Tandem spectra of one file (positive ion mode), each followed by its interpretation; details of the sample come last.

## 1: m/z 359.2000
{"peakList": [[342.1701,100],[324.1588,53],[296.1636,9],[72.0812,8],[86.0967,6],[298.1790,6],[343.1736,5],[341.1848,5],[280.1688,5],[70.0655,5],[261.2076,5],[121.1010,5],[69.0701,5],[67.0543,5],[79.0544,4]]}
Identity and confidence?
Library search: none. No confident formula. By mass alone: 86.0967 C5H12N+, 72.0812 C4H10N+, 70.0655 C4H8N+. RT 3.5 min.

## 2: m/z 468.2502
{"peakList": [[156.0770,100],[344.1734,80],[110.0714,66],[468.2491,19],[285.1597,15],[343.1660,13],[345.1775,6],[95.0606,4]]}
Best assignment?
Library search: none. No confident formula. By mass alone: 156.0770 C6H10N3O2+, 110.0714 C5H8N3+. RT 3.5 min.

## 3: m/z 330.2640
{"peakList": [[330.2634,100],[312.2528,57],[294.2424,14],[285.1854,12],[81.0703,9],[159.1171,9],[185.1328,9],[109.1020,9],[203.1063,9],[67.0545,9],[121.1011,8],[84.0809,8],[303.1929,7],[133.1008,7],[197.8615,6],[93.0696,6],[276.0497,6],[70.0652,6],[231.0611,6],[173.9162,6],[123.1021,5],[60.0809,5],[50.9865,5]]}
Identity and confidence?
Ion formula C18H36NO4+; adduct and structure open. RT 3.5 min.
Assigned peaks: 60.0809 C3H10N+; 67.0545 C5H7+; 70.0652 C4H8N+; 81.0703 C6H9+; 84.0809 C5H10N+; 93.0696 C7H9+; 109.1020 C8H13+; 121.1011 C9H13+; 133.1008 C10H13+; 159.1171 C12H15+; 294.2424 C18H32NO2+ (2 H2O lost); 312.2528 C18H34NO3+ (H2O lost); 330.2634 C18H36NO4+ precursor

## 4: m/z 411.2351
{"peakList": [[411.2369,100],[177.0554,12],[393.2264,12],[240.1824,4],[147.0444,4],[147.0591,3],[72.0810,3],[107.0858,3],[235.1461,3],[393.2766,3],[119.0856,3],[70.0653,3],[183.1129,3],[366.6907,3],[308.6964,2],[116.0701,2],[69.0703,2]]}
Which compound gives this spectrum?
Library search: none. No confident formula. Losses from the precursor: H2O to 393.2264. By mass alone: 119.0856 C9H11+, 116.0701 C5H10NO2+, 107.0858 C8H11+, 72.0810 C4H10N+, 70.0653 C4H8N+, 69.0703 C5H9+. RT 3.6 min.

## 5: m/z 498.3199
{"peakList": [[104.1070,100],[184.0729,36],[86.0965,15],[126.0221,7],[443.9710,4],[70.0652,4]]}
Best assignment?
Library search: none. Ranked ion formulas (unconfirmed): C30H44NO5+ 0.17. By mass alone: 104.1070 C5H14NO+, 86.0965 C5H12N+. RT 3.6 min.

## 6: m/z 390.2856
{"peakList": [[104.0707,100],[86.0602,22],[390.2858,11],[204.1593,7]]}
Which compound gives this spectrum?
Ion formula probably C20H40NO6+. This ion alone may not settle the call. RT 3.6 min.
Assigned peaks: 204.1593 C10H22NO3+; 390.2858 C20H40NO6+ precursor

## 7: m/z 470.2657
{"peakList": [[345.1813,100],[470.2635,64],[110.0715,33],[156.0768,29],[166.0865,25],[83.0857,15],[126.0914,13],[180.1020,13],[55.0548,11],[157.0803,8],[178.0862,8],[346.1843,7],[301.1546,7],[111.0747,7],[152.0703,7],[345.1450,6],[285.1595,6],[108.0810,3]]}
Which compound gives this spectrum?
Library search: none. Ranked ion formulas (unconfirmed): C26H36N3O5+ 0.11. By mass alone: 156.0768 C6H10N3O2+, 126.0914 C7H12NO+, 110.0715 C5H8N3+, 83.0857 C6H11+, 55.0548 C4H7+. RT 3.6 min.

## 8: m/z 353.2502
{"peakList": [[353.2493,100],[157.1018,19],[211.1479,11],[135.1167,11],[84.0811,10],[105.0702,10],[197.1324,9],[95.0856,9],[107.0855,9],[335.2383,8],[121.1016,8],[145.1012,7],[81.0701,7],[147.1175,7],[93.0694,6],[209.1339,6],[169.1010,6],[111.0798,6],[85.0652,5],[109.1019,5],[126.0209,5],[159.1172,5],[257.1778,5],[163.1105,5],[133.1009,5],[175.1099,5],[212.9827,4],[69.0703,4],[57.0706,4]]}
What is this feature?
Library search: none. No confident formula. By mass alone: 147.1175 C11H15+, 145.1012 C11H13+, 135.1167 C10H15+, 133.1009 C10H13+, 121.1016 C9H13+, 109.1019 C8H13+, 107.0855 C8H11+, 105.0702 C8H9+, 95.0856 C7H11+, 93.0694 C7H9+, 85.0652 C5H9O+, 84.0811 C5H10N+, 81.0701 C6H9+, 69.0703 C5H9+, 57.0706 C4H9+. RT 3.7 min.

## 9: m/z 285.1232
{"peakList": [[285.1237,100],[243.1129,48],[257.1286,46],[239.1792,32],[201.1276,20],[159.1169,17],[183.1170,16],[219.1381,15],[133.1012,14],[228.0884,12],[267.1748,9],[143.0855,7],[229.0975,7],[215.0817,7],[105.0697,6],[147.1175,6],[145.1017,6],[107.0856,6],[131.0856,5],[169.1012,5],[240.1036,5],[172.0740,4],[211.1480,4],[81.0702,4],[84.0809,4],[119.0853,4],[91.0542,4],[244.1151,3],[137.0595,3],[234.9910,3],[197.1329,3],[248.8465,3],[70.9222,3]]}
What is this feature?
Ion formula probably C16H17N2O3+. This scan alone may not settle the call. RT 3.6 min.
Assigned peaks: 81.0702 C6H9+; 84.0809 C5H10N+; 91.0542 C7H7+; 105.0697 C8H9+; 107.0856 C8H11+; 119.0853 C9H11+; 131.0856 C10H11+; 133.1012 C10H13+; 137.0595 C8H9O2+; 143.0855 C11H11+; 145.1017 C11H13+; 159.1169 C12H15+; 169.1012 C13H13+; 183.1170 C14H15+; 197.1329 C15H17+ (CN2O3 lost); 201.1276 C14H17O+ (C2N2O2 lost); 215.0817 C12H11N2O2+ (C4H6O lost); 229.0975 C13H13N2O2+ (C3H4O lost); 243.1129 C14H15N2O2+ (C2H2O lost); 257.1286 C15H17N2O2+ (CO lost); 285.1237 C16H17N2O3+ precursor

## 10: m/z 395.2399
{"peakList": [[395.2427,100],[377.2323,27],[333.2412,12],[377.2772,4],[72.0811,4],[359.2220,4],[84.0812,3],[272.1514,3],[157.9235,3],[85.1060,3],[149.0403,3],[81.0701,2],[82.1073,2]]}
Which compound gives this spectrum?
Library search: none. No confident formula. By mass alone: 84.0812 C5H10N+, 81.0701 C6H9+, 72.0811 C4H10N+. RT 3.5 min.

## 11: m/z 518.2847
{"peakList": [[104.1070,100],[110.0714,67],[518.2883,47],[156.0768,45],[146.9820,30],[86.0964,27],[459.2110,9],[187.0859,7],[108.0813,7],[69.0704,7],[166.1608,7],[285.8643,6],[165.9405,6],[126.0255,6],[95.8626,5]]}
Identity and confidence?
A weak lead: PC 15:0, C23H46NO8P, [M+Na]+. This ion alone may not settle the call. RT 3.7 min.
Assigned peaks: 69.0704 C5H9+; 86.0964 C5H12N+; 104.1070 C5H14NO+; 108.0813 C7H10N+; 146.9820 C2H5NaO4P+; 459.2110 C20H37NaO8P+ (C3H9N lost); 518.2883 C23H46NNaO8P+ precursor

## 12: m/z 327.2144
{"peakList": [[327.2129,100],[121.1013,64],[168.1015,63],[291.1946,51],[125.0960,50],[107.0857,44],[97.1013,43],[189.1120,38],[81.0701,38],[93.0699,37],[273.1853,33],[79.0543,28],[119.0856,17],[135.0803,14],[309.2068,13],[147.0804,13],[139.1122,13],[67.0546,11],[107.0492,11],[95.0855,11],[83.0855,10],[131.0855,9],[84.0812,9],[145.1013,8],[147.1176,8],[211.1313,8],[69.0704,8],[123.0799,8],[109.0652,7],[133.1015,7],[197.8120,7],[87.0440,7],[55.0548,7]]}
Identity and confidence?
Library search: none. No confident formula. Losses from the precursor: 2 H2O to 291.1946. By mass alone: 147.1176 C11H15+, 145.1013 C11H13+, 133.1015 C10H13+, 131.0855 C10H11+, 125.0960 C8H13O+, 121.1013 C9H13+, 119.0856 C9H11+, 109.0652 C7H9O+, 107.0857 C8H11+, 107.0492 C7H7O+, 97.1013 C7H13+, 95.0855 C7H11+, 93.0699 C7H9+, 87.0440 C4H7O2+, 84.0812 C5H10N+, 83.0855 C6H11+, 81.0701 C6H9+, 79.0543 C6H7+, 69.0704 C5H9+, 67.0546 C5H7+, 55.0548 C4H7+. RT 3.6 min.

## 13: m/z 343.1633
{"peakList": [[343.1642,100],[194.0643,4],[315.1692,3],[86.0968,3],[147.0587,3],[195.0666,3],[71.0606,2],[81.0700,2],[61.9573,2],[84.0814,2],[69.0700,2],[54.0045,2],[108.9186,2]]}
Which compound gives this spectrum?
Ion formula probably C17H24N2NaO4+. This scan alone may not settle the call. RT 3.7 min.
Assigned peaks: 69.0700 C5H9+; 71.0606 C3H7N2+; 81.0700 C6H9+; 84.0814 C5H10N+; 86.0968 C5H12N+; 195.0666 C11H10NNaO+•; 315.1692 C16H24N2NaO3+ (CO lost); 343.1642 C17H24N2NaO4+ precursor

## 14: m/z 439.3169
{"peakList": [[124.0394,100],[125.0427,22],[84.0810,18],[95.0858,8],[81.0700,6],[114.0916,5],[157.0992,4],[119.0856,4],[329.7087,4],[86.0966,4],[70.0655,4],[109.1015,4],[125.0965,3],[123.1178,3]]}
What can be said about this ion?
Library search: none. No confident formula. By mass alone: 124.0394 C6H6NO2+, 95.0858 C7H11+, 84.0810 C5H10N+, 81.0700 C6H9+. RT 3.6 min.

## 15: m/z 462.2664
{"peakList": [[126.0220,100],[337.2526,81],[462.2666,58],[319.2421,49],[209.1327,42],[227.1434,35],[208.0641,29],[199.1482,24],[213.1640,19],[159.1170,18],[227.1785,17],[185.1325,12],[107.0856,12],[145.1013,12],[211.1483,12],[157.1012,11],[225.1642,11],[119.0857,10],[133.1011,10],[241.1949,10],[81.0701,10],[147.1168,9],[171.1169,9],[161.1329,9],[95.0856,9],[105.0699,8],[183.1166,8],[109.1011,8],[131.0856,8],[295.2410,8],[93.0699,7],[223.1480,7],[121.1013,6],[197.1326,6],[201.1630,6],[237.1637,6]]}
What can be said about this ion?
Ion formula probably C26H40NO4S+. RT 3.6 min.
Assigned peaks: 81.0701 C6H9+; 93.0699 C7H9+; 95.0856 C7H11+; 105.0699 C8H9+; 107.0856 C8H11+; 109.1011 C8H13+; 119.0857 C9H11+; 121.1013 C9H13+; 126.0220 C2H8NO3S+; 131.0856 C10H11+; 133.1011 C10H13+; 145.1013 C11H13+; 147.1168 C11H15+; 157.1012 C12H13+; 159.1170 C12H15+; 161.1329 C12H17+; 171.1169 C13H15+; 183.1166 C14H15+; 185.1325 C14H17+; 197.1326 C15H17+; 199.1482 C15H19+; 201.1630 C15H21+; 208.0641 C7H14NO4S+; 209.1327 C16H17+; 211.1483 C16H19+; 213.1640 C16H21+; 223.1480 C17H19+; 225.1642 C17H21+; 227.1434 C16H19O+; 237.1637 C18H21+; 241.1949 C18H25+; 295.2410 C22H31+; 319.2421 C24H31+; 337.2526 C24H33O+; 462.2666 C26H40NO4S+ precursor

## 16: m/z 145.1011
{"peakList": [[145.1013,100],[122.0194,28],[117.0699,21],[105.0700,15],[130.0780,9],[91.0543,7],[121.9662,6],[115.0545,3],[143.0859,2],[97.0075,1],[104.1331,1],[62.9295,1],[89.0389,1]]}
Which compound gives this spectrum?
Ion formula C11H13+; adduct and structure open. RT 3.7 min.
Chance of each structure for C11H14O [M+H-H2O]+: 4-methyl-1,2,3,4-tetrahydronaphthalen-1-ol, CC1CCC(O)c2ccccc21 (0.07); 1-methyl-3,4-dihydro-2H-naphthalen-1-ol, CC1(O)CCCc2ccccc21 (0.07); 2,2-dimethyl-1,3-dihydroinden-1-ol, CC1(C)Cc2ccccc2C1O (0.03); none of these (0.83)
Assigned peaks: 91.0543 C7H7+ (C4H6 lost); 105.0700 C8H9+ (C3H4 lost); 115.0545 C9H7+ (C2H6 lost); 117.0699 C9H9+ (C2H4 lost); 130.0780 C10H10+•; 145.1013 C11H13+ precursor

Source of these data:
Species: Mus musculus
Mass spectrometer: Q Exactive
Run details: treatment: heat-killed Mycobacterium vaccae immunization (vs vehicle); setting: normal light:dark cycle; social defeat: SD; time: day -1; method: C18 reverse phase, positive mode, Q Exactive; material: feces; strain: C57BL/6N; latitude and longitude as deposited: 40.10 N, 107.25 W
Dataset: ONR Primary - Stool
Tags: GNPS, stool, sleep, metabolomics
